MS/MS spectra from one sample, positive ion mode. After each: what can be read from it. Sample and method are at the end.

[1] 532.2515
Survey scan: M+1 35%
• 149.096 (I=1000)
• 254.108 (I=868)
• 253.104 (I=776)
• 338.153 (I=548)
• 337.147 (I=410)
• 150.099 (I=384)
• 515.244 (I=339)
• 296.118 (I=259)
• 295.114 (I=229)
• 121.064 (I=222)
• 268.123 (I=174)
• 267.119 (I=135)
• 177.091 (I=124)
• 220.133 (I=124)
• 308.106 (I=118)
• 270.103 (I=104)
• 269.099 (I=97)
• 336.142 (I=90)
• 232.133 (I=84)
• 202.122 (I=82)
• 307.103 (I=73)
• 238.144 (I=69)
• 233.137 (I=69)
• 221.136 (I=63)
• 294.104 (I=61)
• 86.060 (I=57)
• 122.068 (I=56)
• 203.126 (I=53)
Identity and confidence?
Small ions: 149.096 C10H13O+, 121.064 C8H9O+, 86.060 C4H8NO+. RT = 0.7 min Energy setting: 35.

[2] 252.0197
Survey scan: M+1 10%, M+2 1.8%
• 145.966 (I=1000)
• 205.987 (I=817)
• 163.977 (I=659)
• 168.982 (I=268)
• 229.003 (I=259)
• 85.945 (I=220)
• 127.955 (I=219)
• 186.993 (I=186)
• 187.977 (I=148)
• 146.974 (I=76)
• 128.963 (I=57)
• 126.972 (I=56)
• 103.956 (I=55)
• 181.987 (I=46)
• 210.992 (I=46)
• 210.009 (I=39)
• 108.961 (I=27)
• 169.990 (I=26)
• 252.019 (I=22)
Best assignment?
Reads as inorganic or metal-containing ion. RT = 0.7 min Energy setting: 35.

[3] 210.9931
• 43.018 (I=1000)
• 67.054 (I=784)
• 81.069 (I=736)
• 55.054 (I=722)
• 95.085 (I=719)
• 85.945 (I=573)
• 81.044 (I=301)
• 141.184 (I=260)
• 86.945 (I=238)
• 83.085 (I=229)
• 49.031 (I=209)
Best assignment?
No annotation. RT = 0.7 min Energy setting: 35.

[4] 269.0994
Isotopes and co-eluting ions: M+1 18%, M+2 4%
• 269.099 (I=1000) "C17H17OS+ (precursor)"
• 241.068 (I=489) "C15H13OS+ loss of C2H4"
• 213.036 (I=267) "C13H9OS+ loss of C4H8"
• 104.992 (I=217)
• 185.041 (I=91) "C12H9S+ loss of C5H8O"
• 91.054 (I=66) "C7H7+"
• 225.036 (I=65) "C14H9OS+ loss of C3H8"
• 93.069 (I=56) "C7H9+"
• 95.085 (I=56) "C7H11+"
• 60.044 (I=52)
• 212.029 (I=48)
• 135.026 (I=47) "C8H7S+"
• 226.045 (I=43)
• 147.026 (I=38) "C9H7S+"
• 211.058 (I=38)
• 137.005 (I=37) "C7H5OS+"
• 117.943 (I=36)
• 67.968 (I=34)
• 145.967 (I=33)
• 135.857 (I=32)
• 194.016 (I=32)
• 81.070 (I=31) "C6H9+"
• 46.045 (I=30)
• 82.919 (I=30)
• 57.033 (I=29) "C3H5O+"
• 62.968 (I=28)
What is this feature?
[M+H]+ of C17H16OS; probably 2,4-Diethyl-thioxanthen-9-one, CCc1cc(CC)c2sc3ccccc3c(=O)c2c1 or a near isomer. Likely class: Benzothiophenes. RT = 0.7 min Energy setting: 35.
Possible structures for C17H16OS [M+H]+ (probability): 2,4-Diethyl-thioxanthen-9-one, CCc1cc(CC)c2sc3ccccc3c(=O)c2c1: 0.44; none of these: 0.56

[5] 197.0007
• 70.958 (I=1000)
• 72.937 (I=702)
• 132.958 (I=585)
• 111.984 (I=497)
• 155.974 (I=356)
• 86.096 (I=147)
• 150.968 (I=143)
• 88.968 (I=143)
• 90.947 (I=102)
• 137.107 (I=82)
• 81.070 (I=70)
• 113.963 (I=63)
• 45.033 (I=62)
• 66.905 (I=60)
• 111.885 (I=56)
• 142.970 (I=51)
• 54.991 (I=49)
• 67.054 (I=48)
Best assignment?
Reads as inorganic or metal-containing ion. RT = 0.7 min Energy setting: 35.

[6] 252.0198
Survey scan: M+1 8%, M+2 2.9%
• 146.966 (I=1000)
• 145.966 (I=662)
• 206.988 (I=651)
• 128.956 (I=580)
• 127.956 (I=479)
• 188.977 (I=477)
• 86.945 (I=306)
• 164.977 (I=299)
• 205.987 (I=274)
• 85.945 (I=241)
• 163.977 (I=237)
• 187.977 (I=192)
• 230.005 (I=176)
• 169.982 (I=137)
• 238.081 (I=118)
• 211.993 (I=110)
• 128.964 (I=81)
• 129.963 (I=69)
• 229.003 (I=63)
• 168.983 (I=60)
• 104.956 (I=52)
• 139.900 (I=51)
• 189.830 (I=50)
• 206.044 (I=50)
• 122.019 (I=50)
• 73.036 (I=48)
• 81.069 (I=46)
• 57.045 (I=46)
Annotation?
Reads as inorganic or metal-containing ion. RT = 0.8 min Energy setting: 35.

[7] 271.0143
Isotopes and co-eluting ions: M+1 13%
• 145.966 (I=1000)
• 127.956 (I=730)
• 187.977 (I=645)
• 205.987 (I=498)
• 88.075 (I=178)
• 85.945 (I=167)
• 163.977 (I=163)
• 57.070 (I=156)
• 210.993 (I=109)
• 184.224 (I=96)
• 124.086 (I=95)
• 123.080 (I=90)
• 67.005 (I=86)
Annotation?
Reads as inorganic or metal-containing ion. RT = 0.8 min Energy setting: 35.

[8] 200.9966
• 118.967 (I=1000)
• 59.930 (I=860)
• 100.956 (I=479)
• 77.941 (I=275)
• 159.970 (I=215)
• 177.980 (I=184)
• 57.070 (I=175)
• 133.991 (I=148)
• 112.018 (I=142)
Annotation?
Reads as inorganic or metal-containing ion. RT = 0.8 min Energy setting: 35.

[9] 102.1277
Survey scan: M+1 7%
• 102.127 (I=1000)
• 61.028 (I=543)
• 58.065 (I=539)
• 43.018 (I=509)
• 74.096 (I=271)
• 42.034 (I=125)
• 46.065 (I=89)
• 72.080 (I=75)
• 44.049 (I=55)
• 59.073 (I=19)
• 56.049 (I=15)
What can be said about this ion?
Ion formula C6H16N+; adduct and structure open. RT = 0.8 min Energy setting: 35.

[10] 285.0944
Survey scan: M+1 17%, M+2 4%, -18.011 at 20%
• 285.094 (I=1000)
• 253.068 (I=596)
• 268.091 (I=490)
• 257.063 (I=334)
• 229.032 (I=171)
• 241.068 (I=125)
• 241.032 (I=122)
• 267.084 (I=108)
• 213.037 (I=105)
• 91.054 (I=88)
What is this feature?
Mass differences fit C2H4 to 257.063, CH4O to 253.068, C4H8 to 229.032. Small ions: 91.054 C7H7+. Ranked ion formulas (unconfirmed): C17H17O2S+ 0.47; C11H18NaO7+ 0.40. RT = 0.8 min Energy setting: 35.

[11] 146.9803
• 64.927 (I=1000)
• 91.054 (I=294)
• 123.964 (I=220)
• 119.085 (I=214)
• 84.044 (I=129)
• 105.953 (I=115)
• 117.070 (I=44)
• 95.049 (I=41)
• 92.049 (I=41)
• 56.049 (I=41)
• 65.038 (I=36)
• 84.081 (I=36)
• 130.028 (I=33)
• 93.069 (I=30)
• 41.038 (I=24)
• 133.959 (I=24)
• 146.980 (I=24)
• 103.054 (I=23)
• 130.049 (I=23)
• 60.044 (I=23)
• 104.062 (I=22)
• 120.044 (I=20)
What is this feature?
Unassigned. The spectrum may be mixed. RT = 0.8 min Energy setting: 35.

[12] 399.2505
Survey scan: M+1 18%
• 199.073 (I=1000) "C6H16O5P+"
• 57.070 (I=924) "C4H9+"
• 55.054 (I=469) "C4H7+"
• 83.085 (I=356) "C6H11+"
• 299.162 (I=274)
• 98.984 (I=218) "H4O4P+"
• 101.096 (I=200) "C6H13O+"
• 143.010 (I=146) "C2H8O5P+"
• 125.000 (I=58) "C2H6O4P+"
• 59.049 (I=56) "C3H7O+"
• 253.104 (I=42)
• 73.028 (I=39)
• 399.251 (I=37) "C18H40O7P+ (precursor)"
• 243.100 (I=29)
• 225.088 (I=28)
• 87.044 (I=22)
What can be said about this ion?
[M+H]+ of C18H39O7P; best candidate, uncertain: Tri(butoxyethyl)phosphate, CCCCOCCOP(=O)(OCCOCCCC)OCCOCCCC. Likely class: Organic phosphoric acids and derivatives. RT = 0.8 min Energy setting: 35.
Possible structures for C18H39O7P [M+H]+ (probability): Tri(butoxyethyl)phosphate, CCCCOCCOP(=O)(OCCOCCCC)OCCOCCCC: 0.55; none of these: 0.45

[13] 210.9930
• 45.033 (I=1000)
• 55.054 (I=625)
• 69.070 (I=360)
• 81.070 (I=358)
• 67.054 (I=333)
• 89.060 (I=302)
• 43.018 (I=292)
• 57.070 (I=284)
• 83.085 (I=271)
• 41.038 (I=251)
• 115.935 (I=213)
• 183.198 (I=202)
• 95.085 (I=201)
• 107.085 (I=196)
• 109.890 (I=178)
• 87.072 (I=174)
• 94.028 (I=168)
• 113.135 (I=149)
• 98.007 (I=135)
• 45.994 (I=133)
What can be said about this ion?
No annotation. RT = 0.8 min Energy setting: 35.

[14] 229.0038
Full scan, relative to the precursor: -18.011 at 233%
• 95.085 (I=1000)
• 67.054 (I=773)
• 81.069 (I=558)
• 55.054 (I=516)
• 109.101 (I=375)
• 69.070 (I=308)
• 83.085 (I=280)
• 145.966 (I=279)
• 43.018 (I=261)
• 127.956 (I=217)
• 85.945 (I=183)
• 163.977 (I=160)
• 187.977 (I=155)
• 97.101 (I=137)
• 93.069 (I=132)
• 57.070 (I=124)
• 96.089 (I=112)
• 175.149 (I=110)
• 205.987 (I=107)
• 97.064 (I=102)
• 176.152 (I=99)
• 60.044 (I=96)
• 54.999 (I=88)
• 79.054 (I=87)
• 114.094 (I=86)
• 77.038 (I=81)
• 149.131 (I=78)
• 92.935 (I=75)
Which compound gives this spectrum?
Not annotated. RT = 0.8 min Energy setting: 35.

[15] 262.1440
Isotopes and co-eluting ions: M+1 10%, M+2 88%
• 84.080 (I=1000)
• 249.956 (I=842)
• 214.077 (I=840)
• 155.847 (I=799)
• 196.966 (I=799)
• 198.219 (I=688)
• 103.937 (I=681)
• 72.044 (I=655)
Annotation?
Tentative composition C15H20NO3+. A better scan would help confirm this. Some main peaks are unassigned, so the spectrum may be mixed. RT = 0.8 min Energy setting: 35.

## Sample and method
Organism: Homo sapiens
Mass spectrometer: Thermo Orbitrap Fusion Lumos Tribrid
Sample: treatment: CD19 CAR T cell therapy; clinical group: leukemia, short-term responder to CD19 CAR T therapy; method: HILIC positive; time: day 28 after CAR T infusion; material: bone marrow serum; sample source: Bone marrow serum
Dataset: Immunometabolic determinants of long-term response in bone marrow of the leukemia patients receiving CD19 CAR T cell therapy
